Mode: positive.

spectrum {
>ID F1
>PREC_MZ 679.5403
1. 142.939,4
2. 266.284,5 C18H36N+
3. 312.289,4
4. 326.306,13 C20H40NO2+
5. 454.290,13
6. 520.510,12 C34H66NO2+
7. 521.512,4
8. 536.506,77 C34H66NO3+
9. 537.506,27
10. 538.518,100
11. 539.523,56
12. 540.521,6
13. 664.637,5
14. 677.505,13
}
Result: Ion formula C36H76N2O7P+; adduct and structure open. Likely class: Organic phosphoric acids and derivatives. Confidence 0.97. RT = 9.3 min

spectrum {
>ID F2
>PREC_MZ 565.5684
1. 265.254,5 C18H33O+
2. 281.296,17 C18H37N2+
3. 282.281,99 C18H36NO+
4. 283.283,25
5. 299.306,34 C18H39N2O+
6. 300.306,9
7. 309.328,17 C20H41N2+
8. 310.312,100 C20H40NO+
9. 311.317,24
10. 327.338,25 C20H43N2O+
11. 565.572,9 C36H73N2O2+ precursor
}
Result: [M+H]+ of C36H72N2O2; probably N-[2-(hexadecanoylamino)ethyl]octadecanamide, CCCCCCCCCCCCCCCCCC(=O)NCCNC(=O)CCCCCCCCCCCCCCC or a near isomer. Likely class: Fatty Acyls. Confidence 0.73. RT = 9.4 min.
Chance of each structure for C36H72N2O2 [M+H]+: N-[2-(hexadecanoylamino)ethyl]octadecanamide, CCCCCCCCCCCCCCCCCC(=O)NCCNC(=O)CCCCCCCCCCCCCCC 73% | none of these 27%

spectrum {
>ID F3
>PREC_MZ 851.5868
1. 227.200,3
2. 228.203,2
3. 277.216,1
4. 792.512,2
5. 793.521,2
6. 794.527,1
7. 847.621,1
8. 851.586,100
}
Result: Ion formula C46H84NaO12+; adduct and structure open. Another ion of the same compound would help confirm this. RT = 9.4 min

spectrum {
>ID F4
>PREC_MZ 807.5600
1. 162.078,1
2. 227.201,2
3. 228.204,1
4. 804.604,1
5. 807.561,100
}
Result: Ion formula C44H80NaO11+; adduct and structure open. Another ion of the same compound would help confirm this. RT = 9.4 min

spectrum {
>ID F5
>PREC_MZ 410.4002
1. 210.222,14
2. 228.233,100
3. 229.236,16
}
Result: Ranked ion formulas (unconfirmed): C26H52NO2+ (44% of fragment height). RT = 9.5 min

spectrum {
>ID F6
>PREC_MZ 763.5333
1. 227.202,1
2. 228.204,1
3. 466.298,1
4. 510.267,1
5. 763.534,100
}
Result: Ion formula C42H76NaO10+; adduct and structure open. Another ion of the same compound would help confirm this. RT = 9.5 min

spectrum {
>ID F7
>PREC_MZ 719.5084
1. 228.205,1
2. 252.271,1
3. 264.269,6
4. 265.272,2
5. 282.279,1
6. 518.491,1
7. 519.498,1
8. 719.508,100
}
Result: Ion formula C40H72NaO9+; adduct and structure open. Another ion of the same compound would help confirm this. RT = 9.5 min

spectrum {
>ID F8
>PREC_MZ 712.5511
1. 158.083,5 C7H12NO3+
2. 159.117,5 C12H15+
3. 175.147,4
4. 201.164,5 C15H21+
5. 227.201,100 C14H27O2+
6. 228.205,17
7. 233.190,6
8. 264.270,13 C18H34N+
9. 321.256,6
10. 337.253,13 C24H33O+
11. 339.269,11 C24H35O+
12. 412.284,10
13. 414.301,39 C26H40NO3+
14. 415.305,17
}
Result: Ion C44H74NO6+, likely [M+H]+ of C44H73NO6; structure open. A better scan would help confirm this. Confidence 0.79. RT = 9.5 min.
Chance of each structure for C44H73NO6 [M+H]+: CCCCCC=CCC=CCCCCCCCC(=O)OC1CCC2(C)C(CCC3C2CC(O)C2(C)C(C(C)CCC(=O)NCC(=O)O)CCC32)C1 34% | CCCCCC=CCC=CCCCCCCCC(=O)OC1CCC2(C)C(C1)CC(O)C1C2CCC2(C)C(C(C)CCC(=O)NCC(=O)O)CCC12 (in silico) 4% | none of these 62%

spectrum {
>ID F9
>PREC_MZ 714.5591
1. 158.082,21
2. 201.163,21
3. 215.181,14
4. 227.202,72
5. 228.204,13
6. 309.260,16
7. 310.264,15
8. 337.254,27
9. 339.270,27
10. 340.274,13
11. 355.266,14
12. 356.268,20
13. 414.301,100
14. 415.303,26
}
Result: By mass alone: 158.082 C7H12NO3+. RT = 9.5 min

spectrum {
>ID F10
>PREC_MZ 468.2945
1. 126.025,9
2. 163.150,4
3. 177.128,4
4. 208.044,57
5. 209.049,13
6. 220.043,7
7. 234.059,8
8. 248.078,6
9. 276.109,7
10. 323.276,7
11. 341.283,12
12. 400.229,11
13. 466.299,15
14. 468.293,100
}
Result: Unassigned. RT = 9.6 min

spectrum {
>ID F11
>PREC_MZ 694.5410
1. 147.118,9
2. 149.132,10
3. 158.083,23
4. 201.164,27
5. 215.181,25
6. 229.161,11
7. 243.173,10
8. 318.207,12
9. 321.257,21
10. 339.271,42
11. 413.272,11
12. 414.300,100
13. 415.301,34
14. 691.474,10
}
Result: Best ion formula, uncertain: C44H72NO5+. Another ion of the same compound would help confirm this. RT = 9.6 min

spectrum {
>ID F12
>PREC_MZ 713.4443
1. 158.082,6
2. 201.165,8 C15H21+
3. 321.258,8
4. 339.269,15
5. 341.284,9
6. 355.266,6 C24H35O2+
7. 414.301,53
8. 415.305,11
9. 416.317,24
10. 538.525,6
11. 694.368,12
12. 695.366,8
13. 696.370,9
14. 713.446,100 C36H66NaO12+ precursor
}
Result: Best ion formula, uncertain: C36H66NaO12+. Another ion of the same compound would help confirm this. Confidence 0.70. RT = 9.7 min

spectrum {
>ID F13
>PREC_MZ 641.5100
1. 106.052,38
2. 145.062,69 C5H9N2O3+
3. 163.072,23 C5H11N2O4+
4. 219.212,22 C16H27+
5. 237.220,57
6. 251.243,16
7. 266.248,75 C17H32NO+
8. 267.253,17
9. 294.244,100 C18H32NO2+
10. 308.259,21 C19H34NO2+
11. 312.253,36 C18H34NO3+
12. 381.276,55 C21H37N2O4+
13. 399.286,42 C21H39N2O5+
14. 639.584,24
}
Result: Ion C36H69N2O7+, likely [M+H]+ of C36H68N2O7; structure open. Likely class: Carboxylic acids and derivatives. Confidence 0.97. RT = 9.8 min.
Chance of each structure for C36H68N2O7 [M+H]+: Topostin D (D640), CCCCCCCCCCCCCC(CC(=O)NCC(=O)NC(CO)C(=O)O)OC(=O)CCCCCCCCCCCC(C)C 21% | CC(C)CCCCCCCCCCCC(=O)OC(CCCCCCCCCCC(C)C)CC(=O)NCC(=O)NC(CO)C(=O)O 20% | NAGlySer 15:0/16:0, CCCCCCCCCCCCCCC(=O)OC(CCCCCCCC)CCCCCCC(=O)NCC(=O)NC(CO)C(=O)O 13% | none of these 46%

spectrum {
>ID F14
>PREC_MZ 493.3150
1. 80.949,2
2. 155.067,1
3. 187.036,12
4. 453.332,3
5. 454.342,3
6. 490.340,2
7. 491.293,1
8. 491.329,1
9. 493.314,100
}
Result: Best ion formula, uncertain: C26H46NaO7+. Another ion of the same compound would help confirm this. RT = 9.8 min

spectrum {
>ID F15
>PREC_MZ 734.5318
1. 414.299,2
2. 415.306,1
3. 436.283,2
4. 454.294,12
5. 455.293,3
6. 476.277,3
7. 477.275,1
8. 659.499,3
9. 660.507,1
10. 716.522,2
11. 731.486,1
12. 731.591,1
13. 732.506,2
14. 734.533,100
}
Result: Best ion formula, uncertain: C44H73NNaO6+. A better scan would help confirm this. RT = 9.8 min

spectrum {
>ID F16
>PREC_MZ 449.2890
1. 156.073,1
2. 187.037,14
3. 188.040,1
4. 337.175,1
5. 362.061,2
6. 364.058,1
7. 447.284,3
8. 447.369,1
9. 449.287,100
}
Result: Best ion formula, uncertain: C24H42NaO6+. Another ion of the same compound would help confirm this. Confidence 0.54. RT = 9.8 min

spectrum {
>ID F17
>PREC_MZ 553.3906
1. 263.199,6 C15H28NaO2+
2. 313.182,100 C15H30NaO3S+
3. 314.184,19
4. 315.180,6
5. 553.390,50 C30H58NaO5S+ precursor
}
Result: Ion C30H58NaO5S+, likely [M+Na]+ of C30H58O5S; structure open. Confidence 0.71. RT = 9.8 min.
Chance of each structure for C30H58O5S [M+Na]+: Didodecyl 3,3'-sulphinylbispropionate, CCCCCCCCCCCCOC(=O)CC[S+]([O-])CCC(=O)OCCCCCCCCCCCC 37% | none of these 63%

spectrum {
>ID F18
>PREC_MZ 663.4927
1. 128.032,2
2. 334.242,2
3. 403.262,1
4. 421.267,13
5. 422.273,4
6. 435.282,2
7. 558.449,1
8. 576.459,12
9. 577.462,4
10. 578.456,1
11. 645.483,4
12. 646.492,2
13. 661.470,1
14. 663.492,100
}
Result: Ion formula C36H68N2NaO7+; adduct and structure open. A better scan would help confirm this. RT = 9.8 min

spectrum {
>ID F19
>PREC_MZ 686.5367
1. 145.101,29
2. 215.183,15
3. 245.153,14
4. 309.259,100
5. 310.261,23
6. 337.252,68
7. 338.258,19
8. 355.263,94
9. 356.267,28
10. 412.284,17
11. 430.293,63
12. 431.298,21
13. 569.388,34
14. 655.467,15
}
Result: Best ion formula, uncertain: C42H72NO6+. A better scan would help confirm this. RT = 9.9 min

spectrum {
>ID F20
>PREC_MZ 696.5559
1. 149.134,6
2. 158.082,11 C7H12NO3+
3. 201.165,12 C15H21+
4. 215.179,15
5. 229.197,5 C17H25+
6. 318.210,5
7. 321.261,14 C24H33+
8. 339.270,32 C24H35O+
9. 340.269,8
10. 414.301,100 C26H40NO3+
11. 415.305,24
12. 416.309,6
13. 419.251,6
14. 669.480,13
}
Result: Best ion formula, uncertain: C44H74NO5+. Confidence 0.81. RT = 10.0 min

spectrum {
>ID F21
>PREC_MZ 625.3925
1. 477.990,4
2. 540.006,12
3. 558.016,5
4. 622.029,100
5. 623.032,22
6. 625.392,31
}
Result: Best ion formula, uncertain: C32H58NaO10+. Another ion of the same compound would help confirm this. Some main peaks are unassigned, so the spectrum may be mixed. RT = 10.1 min

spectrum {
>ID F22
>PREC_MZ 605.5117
1. 323.258,34 C18H36NaO3+
2. 324.261,7
3. 557.487,2
4. 587.501,4
5. 588.509,2
6. 603.420,3
7. 603.506,3
8. 605.512,100 C36H70NaO5+ precursor
}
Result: Ion C36H70NaO5+, likely [M+Na]+ of C36H70O5; structure open. Another ion of the same compound would help confirm this. Confidence 0.85. RT = 10.2 min

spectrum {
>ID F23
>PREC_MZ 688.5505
1. 158.083,10 C7H12NO3+
2. 161.134,7
3. 213.168,8
4. 215.182,17
5. 229.157,8
6. 304.193,11 C18H26NO3+
7. 321.257,14
8. 332.222,7 C20H30NO3+
9. 339.270,34 C24H35O+
10. 340.273,9
11. 414.302,100 C26H40NO3+
12. 415.305,30
13. 435.290,11
14. 686.445,9
}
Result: Tentatively CCCCCCCCCCCCCCCC(=O)OC1CCC2(C)C(CCC3C2CC(O)C2(C)C(C(C)CCC(=O)NCC(=O)O)CCC32)C1 or a related isomer (C42H73NO6, [M+H]+). Likely class: Steroids and steroid derivatives. A better scan would help confirm this. Confidence 0.54. RT = 10.2 min.
Chance of each structure for C42H73NO6 [M+H]+: CCCCCCCCCCCCCCCC(=O)OC1CCC2(C)C(CCC3C2CC(O)C2(C)C(C(C)CCC(=O)NCC(=O)O)CCC32)C1 54% | none of these 46%

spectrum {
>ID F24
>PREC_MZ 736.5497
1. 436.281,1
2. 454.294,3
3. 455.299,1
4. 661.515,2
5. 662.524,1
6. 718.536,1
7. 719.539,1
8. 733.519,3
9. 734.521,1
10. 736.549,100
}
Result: Ion C44H75NNaO6+, likely [M+Na]+ of C44H75NO6; structure open. RT = 10.2 min

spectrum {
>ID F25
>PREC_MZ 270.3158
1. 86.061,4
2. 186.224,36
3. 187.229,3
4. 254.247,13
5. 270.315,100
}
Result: Ion formula C18H40N+; adduct and structure open. A better scan would help confirm this. RT = 10.3 min

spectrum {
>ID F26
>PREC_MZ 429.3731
1. 137.096,7 C9H13O+
2. 149.097,6 C10H13O+
3. 163.113,8 C11H15O+
4. 164.084,21 C10H12O2+•
5. 165.092,100 C10H13O2+
6. 166.095,10
7. 177.092,6 C11H13O2+
8. 191.108,7 C12H15O2+
9. 205.124,10 C13H17O2+
10. 219.138,4
11. 429.375,5 C29H49O2+ precursor
}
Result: Ion C29H49O2+, likely [M+H]+ of C29H48O2; structure open. Likely class: Prenol lipids. Confidence 0.73. RT = 10.3 min.
Chance of each structure for C29H48O2 [M+H]+: C=C(C)CCCC(C)CCCC(C)CCCC1(C)CCc2c(C)c(O)c(C)c(C)c2O1 30% | C=C(C)C(CCC(C)CCCC(C)C)CCC1(C)CCc2c(C)c(O)c(C)c(C)c2O1 3% | none of these 67%

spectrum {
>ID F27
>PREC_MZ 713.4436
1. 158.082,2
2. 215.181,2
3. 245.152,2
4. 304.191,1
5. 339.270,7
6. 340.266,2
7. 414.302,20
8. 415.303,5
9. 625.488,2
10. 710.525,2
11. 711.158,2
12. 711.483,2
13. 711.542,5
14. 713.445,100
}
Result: By mass alone: 158.082 C7H12NO3+. RT = 10.3 min

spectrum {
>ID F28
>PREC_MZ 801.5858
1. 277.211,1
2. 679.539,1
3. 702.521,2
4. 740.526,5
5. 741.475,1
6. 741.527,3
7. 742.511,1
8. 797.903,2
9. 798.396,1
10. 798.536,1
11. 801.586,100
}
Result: Best ion formula, uncertain: C46H82NaO9+. Another ion of the same compound would help confirm this. RT = 10.4 min

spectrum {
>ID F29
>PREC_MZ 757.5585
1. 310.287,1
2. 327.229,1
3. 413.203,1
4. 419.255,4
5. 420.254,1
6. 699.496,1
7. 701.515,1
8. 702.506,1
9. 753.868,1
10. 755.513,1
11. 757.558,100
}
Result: Best ion formula, uncertain: C44H78NaO8+. Another ion of the same compound would help confirm this. RT = 10.4 min

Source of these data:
Organism or sample type: Homo sapiens
Acquired on: maXis
Preparation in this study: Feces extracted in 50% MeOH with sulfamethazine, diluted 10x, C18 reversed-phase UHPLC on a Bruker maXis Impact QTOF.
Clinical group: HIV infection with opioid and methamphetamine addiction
Material: feces
Method: C18 RP-UHPLC, Bruker maXis Impact
Extract: 50% methanol
Treatment: with buffer
Dataset: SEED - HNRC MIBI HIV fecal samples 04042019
